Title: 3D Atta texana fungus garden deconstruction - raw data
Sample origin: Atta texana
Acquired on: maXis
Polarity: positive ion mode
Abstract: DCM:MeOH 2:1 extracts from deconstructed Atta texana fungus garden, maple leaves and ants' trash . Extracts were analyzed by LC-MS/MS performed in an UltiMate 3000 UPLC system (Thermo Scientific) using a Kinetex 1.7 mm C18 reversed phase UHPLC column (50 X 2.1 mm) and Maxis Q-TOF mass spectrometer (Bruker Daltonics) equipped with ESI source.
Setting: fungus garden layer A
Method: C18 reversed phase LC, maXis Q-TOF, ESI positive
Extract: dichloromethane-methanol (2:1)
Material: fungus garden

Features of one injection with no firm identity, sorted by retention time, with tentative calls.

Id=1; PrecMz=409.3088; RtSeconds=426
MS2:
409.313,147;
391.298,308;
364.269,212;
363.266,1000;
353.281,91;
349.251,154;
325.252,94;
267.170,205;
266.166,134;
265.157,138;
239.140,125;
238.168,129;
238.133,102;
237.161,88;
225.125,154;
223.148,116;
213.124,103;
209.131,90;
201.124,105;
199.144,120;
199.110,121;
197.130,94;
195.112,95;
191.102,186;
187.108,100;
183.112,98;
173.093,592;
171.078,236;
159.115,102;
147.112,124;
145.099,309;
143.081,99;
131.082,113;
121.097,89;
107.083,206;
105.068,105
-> The ion is C28H41O2+. This scan alone may not settle the call. Much of the strong signal is not assigned to this ion.

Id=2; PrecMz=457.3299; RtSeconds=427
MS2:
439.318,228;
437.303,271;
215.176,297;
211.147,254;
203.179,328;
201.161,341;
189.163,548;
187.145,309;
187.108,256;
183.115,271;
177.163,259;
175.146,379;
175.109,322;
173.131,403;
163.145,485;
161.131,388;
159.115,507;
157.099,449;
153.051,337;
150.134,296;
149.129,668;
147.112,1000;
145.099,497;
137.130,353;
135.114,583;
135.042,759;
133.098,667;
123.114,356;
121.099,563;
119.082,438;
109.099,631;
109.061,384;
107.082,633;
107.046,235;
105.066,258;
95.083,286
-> The ion is C29H45O4+. This scan alone may not settle the call. Much of the strong signal is not assigned to this ion.

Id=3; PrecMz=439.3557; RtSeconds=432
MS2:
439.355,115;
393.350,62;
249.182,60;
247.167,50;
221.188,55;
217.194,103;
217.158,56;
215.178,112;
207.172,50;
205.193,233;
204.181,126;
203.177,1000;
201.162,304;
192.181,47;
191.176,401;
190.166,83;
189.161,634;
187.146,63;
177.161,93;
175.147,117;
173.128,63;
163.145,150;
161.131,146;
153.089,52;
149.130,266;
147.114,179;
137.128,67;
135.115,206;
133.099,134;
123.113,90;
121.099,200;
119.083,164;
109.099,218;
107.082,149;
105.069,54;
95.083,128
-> The ion is C30H47O2+. This scan alone may not settle the call. Much of the strong signal is not assigned to this ion.

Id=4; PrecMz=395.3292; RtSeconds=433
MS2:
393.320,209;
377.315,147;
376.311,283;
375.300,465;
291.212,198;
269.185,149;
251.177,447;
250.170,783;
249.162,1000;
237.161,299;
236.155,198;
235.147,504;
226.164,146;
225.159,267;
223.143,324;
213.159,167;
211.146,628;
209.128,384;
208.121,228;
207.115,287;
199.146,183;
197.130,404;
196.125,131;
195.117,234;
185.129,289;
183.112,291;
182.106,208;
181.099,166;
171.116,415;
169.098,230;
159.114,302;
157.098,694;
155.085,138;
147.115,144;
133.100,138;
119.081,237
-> Tentative composition C28H43O+. Another ion of the same compound would help confirm this. Much of the strong signal is not assigned to this ion.

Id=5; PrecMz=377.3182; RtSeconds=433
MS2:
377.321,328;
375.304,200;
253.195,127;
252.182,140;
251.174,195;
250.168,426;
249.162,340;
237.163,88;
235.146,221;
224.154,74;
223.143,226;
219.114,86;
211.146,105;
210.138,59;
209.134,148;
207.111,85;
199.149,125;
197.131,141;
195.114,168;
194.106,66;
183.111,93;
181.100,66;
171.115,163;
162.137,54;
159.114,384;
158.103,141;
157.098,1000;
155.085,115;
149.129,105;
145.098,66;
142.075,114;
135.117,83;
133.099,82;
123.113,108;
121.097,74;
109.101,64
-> The ion is C28H41+. This scan alone may not settle the call. Much of the strong signal is not assigned to this ion.

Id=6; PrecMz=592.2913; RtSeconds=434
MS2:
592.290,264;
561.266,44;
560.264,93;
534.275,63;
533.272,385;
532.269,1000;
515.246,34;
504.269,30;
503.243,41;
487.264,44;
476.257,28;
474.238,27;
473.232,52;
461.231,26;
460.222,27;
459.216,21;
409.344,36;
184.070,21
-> Ion C35H38N5O4+, likely [M+H]+ of C35H37N5O4; structure open. Likely class: Tetrapyrroles and derivatives.
Fragment ions: 473.232 C31H29N4O+ (loss of C4H9NO3); 503.243 C32H31N4O2+ (loss of C3H7NO2); 532.269 C33H34N5O2+ (loss of C2H4O2); 560.264 C34H34N5O3+ (loss of CH4O); 592.290 C35H38N5O4+ (precursor)

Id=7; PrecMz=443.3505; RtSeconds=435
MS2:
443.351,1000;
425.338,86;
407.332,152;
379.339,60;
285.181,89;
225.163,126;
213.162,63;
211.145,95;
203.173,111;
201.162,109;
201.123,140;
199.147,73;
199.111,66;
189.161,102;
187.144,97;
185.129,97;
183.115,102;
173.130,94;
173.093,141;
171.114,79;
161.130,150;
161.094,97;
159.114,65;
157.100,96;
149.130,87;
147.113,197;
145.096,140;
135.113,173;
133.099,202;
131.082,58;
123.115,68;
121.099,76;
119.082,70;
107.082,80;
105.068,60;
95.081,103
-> Tentative composition C29H47O3+. This scan alone may not settle the call. Much of the strong signal is not assigned to this ion.

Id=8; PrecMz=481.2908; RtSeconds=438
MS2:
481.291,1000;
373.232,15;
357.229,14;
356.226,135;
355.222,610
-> Tentative composition C28H42NaO5+. This scan alone may not settle the call.

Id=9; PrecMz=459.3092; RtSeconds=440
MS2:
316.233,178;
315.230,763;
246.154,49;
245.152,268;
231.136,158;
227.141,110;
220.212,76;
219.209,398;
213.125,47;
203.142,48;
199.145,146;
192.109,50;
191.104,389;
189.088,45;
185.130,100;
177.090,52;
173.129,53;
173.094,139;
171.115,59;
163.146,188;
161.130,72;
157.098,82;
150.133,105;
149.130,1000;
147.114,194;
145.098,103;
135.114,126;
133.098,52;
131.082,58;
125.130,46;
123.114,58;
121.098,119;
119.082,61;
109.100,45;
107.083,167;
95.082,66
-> Tentative composition C28H43O5+. This scan alone may not settle the call. Much of the strong signal is not assigned to this ion.

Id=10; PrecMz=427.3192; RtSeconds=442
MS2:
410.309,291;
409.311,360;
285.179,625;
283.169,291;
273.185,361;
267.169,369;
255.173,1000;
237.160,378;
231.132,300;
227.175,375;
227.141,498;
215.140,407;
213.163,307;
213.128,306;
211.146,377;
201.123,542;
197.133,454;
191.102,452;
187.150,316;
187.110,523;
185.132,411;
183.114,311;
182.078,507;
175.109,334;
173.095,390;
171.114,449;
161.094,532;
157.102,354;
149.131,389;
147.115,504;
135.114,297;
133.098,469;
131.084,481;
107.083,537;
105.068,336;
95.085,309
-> Tentative composition C28H43O3+. Much of the strong signal is not assigned to this ion.

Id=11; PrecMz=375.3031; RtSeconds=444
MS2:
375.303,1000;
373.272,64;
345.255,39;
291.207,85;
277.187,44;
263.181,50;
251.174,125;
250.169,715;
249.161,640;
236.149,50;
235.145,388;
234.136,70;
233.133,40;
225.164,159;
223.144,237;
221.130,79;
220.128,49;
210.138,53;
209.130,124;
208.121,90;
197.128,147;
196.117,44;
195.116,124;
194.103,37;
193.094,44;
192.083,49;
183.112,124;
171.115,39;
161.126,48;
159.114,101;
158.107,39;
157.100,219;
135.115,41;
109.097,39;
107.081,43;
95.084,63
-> Tentative composition C28H39+. This scan alone may not settle the call.

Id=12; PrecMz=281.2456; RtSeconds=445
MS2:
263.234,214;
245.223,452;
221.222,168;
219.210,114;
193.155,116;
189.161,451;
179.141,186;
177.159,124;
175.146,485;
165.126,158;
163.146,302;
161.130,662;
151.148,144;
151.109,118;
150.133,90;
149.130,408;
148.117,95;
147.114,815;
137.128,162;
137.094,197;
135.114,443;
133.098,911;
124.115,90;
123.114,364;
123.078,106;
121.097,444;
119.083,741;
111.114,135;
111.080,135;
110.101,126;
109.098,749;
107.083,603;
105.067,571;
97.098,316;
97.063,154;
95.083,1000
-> Mass differences fit H2O to 263.234.

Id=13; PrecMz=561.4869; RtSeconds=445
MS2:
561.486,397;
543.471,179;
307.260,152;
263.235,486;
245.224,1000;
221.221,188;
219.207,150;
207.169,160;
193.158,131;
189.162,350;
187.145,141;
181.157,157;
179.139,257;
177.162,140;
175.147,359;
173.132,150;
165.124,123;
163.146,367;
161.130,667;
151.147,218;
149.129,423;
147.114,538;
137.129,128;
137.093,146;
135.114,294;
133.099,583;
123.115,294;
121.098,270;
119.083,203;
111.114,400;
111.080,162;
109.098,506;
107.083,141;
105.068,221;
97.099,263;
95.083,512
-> The ion is C36H65O4+. This scan alone may not settle the call. Much of the strong signal is not assigned to this ion.

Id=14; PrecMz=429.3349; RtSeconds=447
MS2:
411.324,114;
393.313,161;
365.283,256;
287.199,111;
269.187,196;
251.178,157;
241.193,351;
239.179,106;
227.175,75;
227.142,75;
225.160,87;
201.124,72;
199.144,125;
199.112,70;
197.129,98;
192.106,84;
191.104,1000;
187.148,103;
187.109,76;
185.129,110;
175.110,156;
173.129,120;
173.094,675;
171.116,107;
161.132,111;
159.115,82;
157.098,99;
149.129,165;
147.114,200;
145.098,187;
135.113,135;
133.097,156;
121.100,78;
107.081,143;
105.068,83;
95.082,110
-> The ion is C28H45O3+. This scan alone may not settle the call. Much of the strong signal is not assigned to this ion.

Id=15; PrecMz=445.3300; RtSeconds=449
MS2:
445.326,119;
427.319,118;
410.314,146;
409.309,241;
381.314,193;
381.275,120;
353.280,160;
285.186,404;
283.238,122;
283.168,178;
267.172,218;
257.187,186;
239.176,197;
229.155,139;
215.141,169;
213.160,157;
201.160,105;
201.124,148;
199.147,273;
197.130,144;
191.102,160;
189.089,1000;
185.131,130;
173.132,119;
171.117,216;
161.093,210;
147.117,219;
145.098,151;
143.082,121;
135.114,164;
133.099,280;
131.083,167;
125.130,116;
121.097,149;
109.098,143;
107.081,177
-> Tentative composition C28H45O4+. Much of the strong signal is not assigned to this ion.
